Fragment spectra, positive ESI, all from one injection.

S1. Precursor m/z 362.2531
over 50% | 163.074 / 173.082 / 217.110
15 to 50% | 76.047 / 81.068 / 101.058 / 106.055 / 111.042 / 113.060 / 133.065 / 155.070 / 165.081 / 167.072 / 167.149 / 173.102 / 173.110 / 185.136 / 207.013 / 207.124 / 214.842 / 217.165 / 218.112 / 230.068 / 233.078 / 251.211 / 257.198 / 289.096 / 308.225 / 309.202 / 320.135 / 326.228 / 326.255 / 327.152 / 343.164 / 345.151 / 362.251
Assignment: Ion formula probably C18H36NO6+. A better scan would help confirm this. Some main peaks are unassigned, so the spectrum may be mixed. Retention time: 3.4 min.

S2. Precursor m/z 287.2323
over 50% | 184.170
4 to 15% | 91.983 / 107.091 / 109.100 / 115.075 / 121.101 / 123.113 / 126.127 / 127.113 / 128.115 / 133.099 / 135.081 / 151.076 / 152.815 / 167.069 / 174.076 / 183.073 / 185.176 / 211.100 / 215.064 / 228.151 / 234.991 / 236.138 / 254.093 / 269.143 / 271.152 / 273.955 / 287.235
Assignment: Ion formula probably C15H31N2O3+. A better scan would help confirm this. (p = 0.88). Retention time: 3.3 min.
Fragment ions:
  m/z 287.235 C15H31N2O3+ (precursor)
  m/z 184.170 C11H22NO+
  m/z 151.076 C9H11O2+
  m/z 135.081 C9H11O+
  m/z 127.113 C8H15O+
  m/z 126.127 C8H16N+
  m/z 121.101 C9H13+
  m/z 115.075 C6H11O2+
  m/z 109.100 C8H13+
Ranked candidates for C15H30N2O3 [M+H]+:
  carboxymethyl-dimethyl-[3-(octanoylamino)propyl]azanium, CCCCCCCC(=O)NCCC[N+](C)(C)CC(=O)[O-] 0.38
  other 0.62

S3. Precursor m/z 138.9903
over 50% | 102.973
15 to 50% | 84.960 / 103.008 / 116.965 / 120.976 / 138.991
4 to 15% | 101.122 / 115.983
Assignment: Probably not a sample metabolite as such: calcium adduct ion, CaCH7O5+. (p = 0.79). Retention time: 3.6 min.

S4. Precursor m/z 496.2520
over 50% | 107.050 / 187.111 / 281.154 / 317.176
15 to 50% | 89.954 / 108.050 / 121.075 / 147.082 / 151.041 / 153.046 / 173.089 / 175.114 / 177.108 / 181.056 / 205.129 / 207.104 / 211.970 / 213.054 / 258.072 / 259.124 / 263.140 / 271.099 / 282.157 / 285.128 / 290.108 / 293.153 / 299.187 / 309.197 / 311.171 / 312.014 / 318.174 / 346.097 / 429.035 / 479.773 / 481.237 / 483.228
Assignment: Ion formula probably C25H38NO9+. A better scan would help confirm this. Some main peaks are unassigned, so the spectrum may be mixed. Retention time: 3.2 min.

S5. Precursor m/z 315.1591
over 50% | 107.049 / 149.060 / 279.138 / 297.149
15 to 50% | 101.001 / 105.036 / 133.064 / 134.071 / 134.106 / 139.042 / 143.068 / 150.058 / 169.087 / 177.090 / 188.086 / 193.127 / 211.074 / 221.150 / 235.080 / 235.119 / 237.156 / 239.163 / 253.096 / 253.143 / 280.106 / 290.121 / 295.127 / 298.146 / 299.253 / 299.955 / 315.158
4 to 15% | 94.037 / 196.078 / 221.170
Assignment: Likely formula C19H22O4 ([M+H]+, ion C19H23O4+). Some main peaks are unassigned, so the spectrum may be mixed. Retention time: 3.3 min.

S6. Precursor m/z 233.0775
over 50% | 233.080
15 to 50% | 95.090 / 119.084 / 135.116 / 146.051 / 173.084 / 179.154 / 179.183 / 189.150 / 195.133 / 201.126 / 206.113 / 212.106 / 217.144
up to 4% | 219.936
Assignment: Ion formula probably C11H14NaO4+. This ion alone may not settle the call. Some main peaks are unassigned, so the spectrum may be mixed. Retention time: 3.3 min.

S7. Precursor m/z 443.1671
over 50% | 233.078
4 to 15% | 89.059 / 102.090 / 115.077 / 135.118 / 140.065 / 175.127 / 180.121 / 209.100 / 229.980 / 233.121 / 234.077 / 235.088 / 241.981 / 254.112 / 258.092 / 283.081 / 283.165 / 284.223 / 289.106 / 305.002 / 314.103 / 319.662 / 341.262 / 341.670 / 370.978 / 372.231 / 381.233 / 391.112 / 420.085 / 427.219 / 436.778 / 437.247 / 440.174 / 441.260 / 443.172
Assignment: [2M+Na]+ of C11H14O4; best candidate, uncertain: 2-(2-Hydroxyethoxy)ethyl benzoate, O=C(OCCOCCO)c1ccccc1. This ion alone may not settle the call. (p = 0.51). Retention time: 3.4 min.
Fragment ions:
  m/z 443.172 C22H28NaO8+ (precursor)
  m/z 283.165 C17H24NaO2+
  m/z 233.078 C11H14NaO4+
  m/z 135.118 C10H15+
  m/z 89.059 C4H9O2+

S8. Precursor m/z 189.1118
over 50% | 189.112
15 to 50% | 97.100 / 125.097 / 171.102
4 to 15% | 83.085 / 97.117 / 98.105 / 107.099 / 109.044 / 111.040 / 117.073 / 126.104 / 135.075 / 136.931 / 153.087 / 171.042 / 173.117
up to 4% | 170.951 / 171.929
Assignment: Likely formula C9H16O4 ([M+H]+, ion C9H17O4+). A better scan would help confirm this. (p = 0.84). Retention time: 3.2 min.
Fragment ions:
  m/z 189.112 C9H17O4+ (precursor)
  m/z 171.102 C9H15O3+ loss of H2O
  m/z 125.097 C8H13O+ loss of CH2O2 + H2O
  m/z 97.100 C7H13+ loss of C2H4O4
  m/z 83.085 C6H11+

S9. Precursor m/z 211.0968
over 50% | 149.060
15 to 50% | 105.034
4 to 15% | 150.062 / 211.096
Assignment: [M+H]+ of C11H14O4, probably 2-(2-Hydroxyethoxy)ethyl benzoate, O=C(OCCOCCO)c1ccccc1. Class: Benzene and substituted derivatives. A better scan would help confirm this. (p = 0.77). Retention time: 3.4 min.
Fragment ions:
  m/z 211.096 C11H15O4+ (precursor)
  m/z 149.060 C9H9O2+ (*CCOC(=O)c1ccccc1)
  m/z 105.034 C7H5O+ benzoyl
Ranked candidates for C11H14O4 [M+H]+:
  2-(2-Hydroxyethoxy)ethyl benzoate, O=C(OCCOCCO)c1ccccc1 0.77
  other 0.23

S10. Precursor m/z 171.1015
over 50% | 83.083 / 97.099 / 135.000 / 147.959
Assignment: Ion formula probably C9H15O3+. A better scan would help confirm this. Some main peaks are unassigned, so the spectrum may be mixed. Retention time: 3.2 min.

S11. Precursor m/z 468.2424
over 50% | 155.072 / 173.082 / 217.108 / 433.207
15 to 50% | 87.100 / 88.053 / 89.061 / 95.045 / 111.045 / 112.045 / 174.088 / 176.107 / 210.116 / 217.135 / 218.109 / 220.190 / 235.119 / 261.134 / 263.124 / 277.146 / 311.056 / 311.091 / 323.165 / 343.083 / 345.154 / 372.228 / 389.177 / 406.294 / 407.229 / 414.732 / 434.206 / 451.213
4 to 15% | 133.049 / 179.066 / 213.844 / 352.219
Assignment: Ion formula probably C20H38NO11+. A better scan would help confirm this. (p = 0.90). Retention time: 3.6 min.
Fragment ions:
  m/z 433.207 C20H33O10+ loss of H2O + NH3
  m/z 407.229 C19H35O9+ loss of CH3NO2
  m/z 389.177 C18H29O9+ loss of C2H9NO2
  m/z 261.134 C12H21O6+
  m/z 235.119 C10H19O6+
  m/z 220.190 C11H26NO3+
  m/z 217.108 C10H17O5+
  m/z 176.107 C11H14NO+
  m/z 173.082 C8H13O4+
  m/z 133.049 C5H9O4+
  m/z 111.045 C6H7O2+
  m/z 89.061 C4H9O2+

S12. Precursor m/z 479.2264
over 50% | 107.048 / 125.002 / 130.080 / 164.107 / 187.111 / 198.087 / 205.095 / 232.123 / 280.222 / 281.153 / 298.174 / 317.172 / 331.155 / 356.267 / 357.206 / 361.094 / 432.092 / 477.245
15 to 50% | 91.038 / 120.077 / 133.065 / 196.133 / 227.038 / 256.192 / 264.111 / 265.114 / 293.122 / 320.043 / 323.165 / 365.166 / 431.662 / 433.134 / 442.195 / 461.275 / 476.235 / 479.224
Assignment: Ion formula probably C25H35O9+. A better scan would help confirm this. Some main peaks are unassigned, so the spectrum may be mixed. Retention time: 3.3 min.

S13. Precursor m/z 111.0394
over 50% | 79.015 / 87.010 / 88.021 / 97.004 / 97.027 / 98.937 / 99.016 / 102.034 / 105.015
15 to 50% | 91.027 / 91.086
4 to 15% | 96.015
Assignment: Unknown. Retention time: 3.5 min.

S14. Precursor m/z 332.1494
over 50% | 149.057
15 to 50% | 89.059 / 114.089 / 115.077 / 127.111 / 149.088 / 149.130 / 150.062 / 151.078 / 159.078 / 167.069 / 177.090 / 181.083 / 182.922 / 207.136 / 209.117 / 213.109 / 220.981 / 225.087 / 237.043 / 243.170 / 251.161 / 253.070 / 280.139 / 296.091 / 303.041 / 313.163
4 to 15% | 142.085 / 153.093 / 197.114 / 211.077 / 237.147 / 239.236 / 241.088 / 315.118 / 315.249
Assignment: Ion formula probably C18H22NO5+. A better scan would help confirm this. Some main peaks are unassigned, so the spectrum may be mixed. Retention time: 3.5 min.

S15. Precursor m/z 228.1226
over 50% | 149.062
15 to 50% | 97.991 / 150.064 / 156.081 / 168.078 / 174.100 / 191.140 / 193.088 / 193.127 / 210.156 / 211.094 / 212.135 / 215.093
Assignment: Ion formula C11H18NO4+; adduct and structure open. A better scan would help confirm this. Some main peaks are unassigned, so the spectrum may be mixed. Retention time: 3.5 min.

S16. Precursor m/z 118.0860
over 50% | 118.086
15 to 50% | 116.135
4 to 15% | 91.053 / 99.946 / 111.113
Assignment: Ion formula probably C5H12NO2+. Retention time: 3.6 min.

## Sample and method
Species: Homo sapiens
Acquired on: maXis
Study design: Skin swabs from healthy volunteers were collected weekly over 9 weeks while beauty product use was stopped, then a set of common products was applied, then normal routines resumed. The study asks how personal care products change skin chemistry and how long their ingredients persist.
This injection: treatment: personal products resumed; time: week 9; clinical group: healthy; method: C18 positive ESI, maXis Q-TOF; material: skin swab, Arm
Title: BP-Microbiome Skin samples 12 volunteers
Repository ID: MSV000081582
